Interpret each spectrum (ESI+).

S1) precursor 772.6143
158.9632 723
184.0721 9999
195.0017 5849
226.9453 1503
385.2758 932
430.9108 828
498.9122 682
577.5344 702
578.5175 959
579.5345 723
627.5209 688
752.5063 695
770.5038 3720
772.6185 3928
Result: Ion C44H87NO7P+, likely [M+H]+ of C44H86NO7P; structure open. Observed at 13.6 min.

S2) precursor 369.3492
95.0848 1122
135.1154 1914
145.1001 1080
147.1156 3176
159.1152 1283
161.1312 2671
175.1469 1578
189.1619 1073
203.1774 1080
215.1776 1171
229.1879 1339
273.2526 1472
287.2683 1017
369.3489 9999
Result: The ion is C27H45+. This scan alone may not settle the call. Observed at 13.4 min.

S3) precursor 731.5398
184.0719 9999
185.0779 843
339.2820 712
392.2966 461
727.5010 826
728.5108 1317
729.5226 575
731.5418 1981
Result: Ion C40H77NO8P+, likely [M+H]+ of C40H76NO8P; structure open. The selected precursor is its M+1 isotope peak. Observed at 12.7 min.

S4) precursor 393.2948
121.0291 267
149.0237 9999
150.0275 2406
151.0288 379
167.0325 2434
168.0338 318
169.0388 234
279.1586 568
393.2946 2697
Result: Ion C22H42NaO4+, likely [M+Na]+ of C22H42O4; structure open. Observed at 11.5 min.

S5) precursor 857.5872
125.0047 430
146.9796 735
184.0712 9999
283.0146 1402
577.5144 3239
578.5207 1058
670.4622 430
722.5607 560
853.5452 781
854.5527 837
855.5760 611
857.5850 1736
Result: Best ion formula, uncertain: C50H83NO8P+. The selected precursor is its M+1 isotope peak. Observed at 12.5 min.

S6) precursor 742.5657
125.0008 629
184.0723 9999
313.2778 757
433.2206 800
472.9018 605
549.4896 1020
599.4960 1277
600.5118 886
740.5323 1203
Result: Best ion formula, uncertain: C40H82NNaO7P+. This ion alone may not settle the call. Observed at 12.6 min.
Annotated peaks: 549.4896: C35H65O4+

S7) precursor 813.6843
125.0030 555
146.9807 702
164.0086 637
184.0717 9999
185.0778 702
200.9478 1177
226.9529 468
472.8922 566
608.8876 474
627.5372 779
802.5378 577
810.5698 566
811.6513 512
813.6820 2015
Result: Best ion formula, uncertain: C47H94N2O6P+. Observed at 12.9 min.

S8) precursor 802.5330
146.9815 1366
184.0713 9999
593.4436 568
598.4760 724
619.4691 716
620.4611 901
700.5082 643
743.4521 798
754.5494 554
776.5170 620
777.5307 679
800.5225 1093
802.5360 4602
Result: Best ion formula, uncertain: C46H77NO8P+. This scan alone may not settle the call. Observed at 12.4 min.

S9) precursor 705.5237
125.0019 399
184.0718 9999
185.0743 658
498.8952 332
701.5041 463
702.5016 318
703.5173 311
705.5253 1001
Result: Likely the lipid PC 30:1 (C38H74NO8P, [M+H]+). The selected precursor is its M+1 isotope peak. Observed at 12.4 min.

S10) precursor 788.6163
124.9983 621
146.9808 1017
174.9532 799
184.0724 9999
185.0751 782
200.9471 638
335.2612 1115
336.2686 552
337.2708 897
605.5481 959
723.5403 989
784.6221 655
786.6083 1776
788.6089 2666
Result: Ion C44H87NO8P+, likely [M+H]+ of C44H86NO8P; structure open. Likely class: Glycerophospholipids. Observed at 11.6 min.
Annotated peaks: 788.6089: C44H87NO8P+ precursor; 605.5481: C39H73O4+; 336.2686: C24H34N+; 335.2612: C24H33N+•

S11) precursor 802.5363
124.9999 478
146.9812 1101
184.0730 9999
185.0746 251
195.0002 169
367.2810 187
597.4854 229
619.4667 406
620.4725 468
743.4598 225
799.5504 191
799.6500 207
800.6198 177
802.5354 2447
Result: Ion C46H77NO8P+, likely [M+H]+ of C46H76NO8P; structure open. Likely class: Glycerophospholipids. This scan alone may not settle the call. Observed at 13.5 min.

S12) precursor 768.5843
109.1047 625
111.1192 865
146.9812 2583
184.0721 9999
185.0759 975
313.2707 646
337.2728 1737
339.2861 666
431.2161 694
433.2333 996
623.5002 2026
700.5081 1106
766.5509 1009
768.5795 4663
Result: Best ion formula, uncertain: C44H83NO7P+. This scan alone may not settle the call. Observed at 12.3 min.
Annotated peaks: 433.2333: C21H38O7P+; 431.2161: C21H36O7P+; 337.2728: C21H37O3+

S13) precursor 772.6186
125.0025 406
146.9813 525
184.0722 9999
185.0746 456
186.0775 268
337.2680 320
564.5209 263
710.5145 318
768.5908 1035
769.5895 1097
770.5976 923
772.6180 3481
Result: Likely the lipid PC O-36:2 (C44H86NO7P, [M+H]+). This scan alone may not settle the call. Observed at 12.0 min.

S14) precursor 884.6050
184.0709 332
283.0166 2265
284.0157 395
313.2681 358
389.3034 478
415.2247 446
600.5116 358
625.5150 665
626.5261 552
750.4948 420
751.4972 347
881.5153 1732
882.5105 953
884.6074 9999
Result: Likely the lipid Hex2Cer 34:1;O2 (C46H87NO13, [M+Na]+). This scan alone may not settle the call. Observed at 11.9 min.
Annotated peaks: 884.6074: C46H87NNaO13+ precursor; 751.4972: C40H72NaO11+; 626.5261: C39H71NaO4+•; 625.5150: C39H70NaO4+

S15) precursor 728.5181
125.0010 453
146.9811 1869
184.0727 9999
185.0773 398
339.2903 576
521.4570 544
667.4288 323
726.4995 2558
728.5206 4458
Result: Ion C40H75NO8P+, likely [M+H]+ of C40H74NO8P; structure open. This scan alone may not settle the call. Observed at 12.4 min.
Annotated peaks: 728.5206: C40H75NO8P+ precursor; 521.4570: C33H61O4+; 339.2903: C21H39O3+

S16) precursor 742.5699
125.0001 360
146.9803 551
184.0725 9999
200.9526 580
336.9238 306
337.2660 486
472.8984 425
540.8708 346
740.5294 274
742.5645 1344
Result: Best ion formula, uncertain: C42H81NO7P+. This scan alone may not settle the call. Observed at 12.2 min.

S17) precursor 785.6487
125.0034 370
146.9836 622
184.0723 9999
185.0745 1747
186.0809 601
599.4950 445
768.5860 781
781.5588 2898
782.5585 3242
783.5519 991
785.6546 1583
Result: Likely the lipid SM 40:2;O2 (C45H89N2O6P, [M+H]+). This scan alone may not settle the call. Observed at 12.6 min.

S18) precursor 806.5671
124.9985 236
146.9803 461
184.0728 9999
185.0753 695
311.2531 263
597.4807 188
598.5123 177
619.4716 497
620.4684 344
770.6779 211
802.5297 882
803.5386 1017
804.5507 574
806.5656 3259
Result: Ion C46H81NO8P+, likely [M+H]+ of C46H80NO8P; structure open. Likely class: Glycerophospholipids. Observed at 12.8 min.

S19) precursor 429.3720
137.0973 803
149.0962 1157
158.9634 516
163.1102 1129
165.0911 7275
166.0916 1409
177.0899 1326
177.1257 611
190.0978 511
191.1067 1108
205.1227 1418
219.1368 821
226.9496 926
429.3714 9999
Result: Best ion formula, uncertain: C29H49O2+. Likely class: Prenol lipids. Observed at 12.7 min.
Ranked candidates for C29H48O2 [M+H]+: Cc1c(C)c2c(c(C)c1O)CCC(C)(C=CCC(C)CCCC(C)CCCC(C)C)O2 0.30; C=C(C)C(CCC(C)CCCC(C)C)CCC1(C)CCc2c(C)c(O)c(C)c(C)c2O1 0.04; something else 0.66
Annotated peaks: 429.3714: C29H49O2+ precursor; 219.1368: C14H19O2+; 205.1227: C13H17O2+; 191.1067: C12H15O2+; 177.0899: C11H13O2+; 165.0911: C10H13O2+; 149.0962: C10H13O+

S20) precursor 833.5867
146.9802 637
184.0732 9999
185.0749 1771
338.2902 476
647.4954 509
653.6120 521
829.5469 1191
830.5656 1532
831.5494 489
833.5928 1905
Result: Likely the lipid PC 40:7 (C48H82NO8P, [M+H]+). The selected precursor is its M+1 isotope peak. Observed at 13.5 min.

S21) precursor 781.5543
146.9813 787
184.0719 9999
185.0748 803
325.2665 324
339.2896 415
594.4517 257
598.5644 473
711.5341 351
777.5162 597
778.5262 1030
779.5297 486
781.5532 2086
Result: Likely the lipid PC 36:5 (C44H78NO8P, [M+H]+). The selected precursor is its M+1 isotope peak. Observed at 12.3 min.

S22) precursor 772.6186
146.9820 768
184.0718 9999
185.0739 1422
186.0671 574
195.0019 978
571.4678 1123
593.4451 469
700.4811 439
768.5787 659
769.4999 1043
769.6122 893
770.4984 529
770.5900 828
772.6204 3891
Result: Ion C44H87NO7P+, likely [M+H]+ of C44H86NO7P; structure open. Observed at 12.5 min.

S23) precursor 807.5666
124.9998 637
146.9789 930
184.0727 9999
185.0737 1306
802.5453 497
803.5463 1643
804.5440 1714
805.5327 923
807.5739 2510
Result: Likely the lipid PC 38:6 (C46H80NO8P, [M+H]+). The selected precursor is its M+1 isotope peak. Observed at 12.7 min.

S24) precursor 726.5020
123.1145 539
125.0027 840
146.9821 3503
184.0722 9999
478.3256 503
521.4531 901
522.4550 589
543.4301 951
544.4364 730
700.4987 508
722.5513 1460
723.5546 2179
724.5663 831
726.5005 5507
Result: Likely the lipid PC 32:4 (C40H72NO8P, [M+H]+). This scan alone may not settle the call. Observed at 12.5 min.
Annotated peaks: 726.5005: C40H73NO8P+ precursor; 544.4364: C34H58NO4+; 521.4531: C33H61O4+; 478.3256: C24H49NO6P+

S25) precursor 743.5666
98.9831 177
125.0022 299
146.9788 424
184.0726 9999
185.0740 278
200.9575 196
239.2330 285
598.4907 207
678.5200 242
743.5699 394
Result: Best ion formula, uncertain: C41H80N2O7P+. This ion alone may not settle the call. Observed at 12.3 min.

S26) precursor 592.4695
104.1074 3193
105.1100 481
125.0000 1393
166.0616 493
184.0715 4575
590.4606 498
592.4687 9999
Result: The ion is C32H67NO6P+. Observed at 10.9 min.

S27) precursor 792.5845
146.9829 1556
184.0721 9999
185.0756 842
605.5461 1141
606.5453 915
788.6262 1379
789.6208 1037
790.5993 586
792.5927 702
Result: A weak lead: PC O-38:6, C46H82NO7P, [M+H]+. This scan alone may not settle the call. Observed at 11.3 min.
Annotated peaks: 792.5927: C46H83NO7P+ precursor; 606.5453: C38H72NO4+; 605.5461: C39H73O4+

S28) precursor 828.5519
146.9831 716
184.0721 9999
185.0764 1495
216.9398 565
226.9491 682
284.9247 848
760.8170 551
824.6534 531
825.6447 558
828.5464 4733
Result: Likely the lipid PC 40:9 (C48H78NO8P, [M+H]+). Observed at 11.7 min.

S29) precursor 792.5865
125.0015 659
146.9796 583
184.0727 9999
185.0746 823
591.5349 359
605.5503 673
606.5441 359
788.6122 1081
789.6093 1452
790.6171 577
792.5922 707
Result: Ion C46H83NO7P+, likely [M+H]+ of C46H82NO7P; structure open. Likely class: Glycerophospholipids. Observed at 10.5 min.
Annotated peaks: 792.5922: C46H83NO7P+ precursor; 605.5503: C39H73O4+

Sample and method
Organism: Homo sapiens
Acquired on: maXis
Clinical group: cystic fibrosis
Material: lung tissue
Extract: ethyl acetate:methanol:water 2:2:1
Data set: Cystic Fibrosis Human lung tissue
Keywords: cystic fibrosis, human tissue, lung
